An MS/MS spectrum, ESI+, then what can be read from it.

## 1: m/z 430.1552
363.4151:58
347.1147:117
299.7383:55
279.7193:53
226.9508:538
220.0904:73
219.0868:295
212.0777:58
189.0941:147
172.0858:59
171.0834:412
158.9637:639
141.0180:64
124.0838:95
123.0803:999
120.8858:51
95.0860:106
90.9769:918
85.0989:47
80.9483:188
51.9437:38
By mass alone: 141.0180 C6H5O4+, 123.0803 C8H11O+. No confident formula. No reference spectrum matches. RT 214 s.

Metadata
Source: Homo sapiens
Instrument: Q Exactive
Material: blood plasma
Title: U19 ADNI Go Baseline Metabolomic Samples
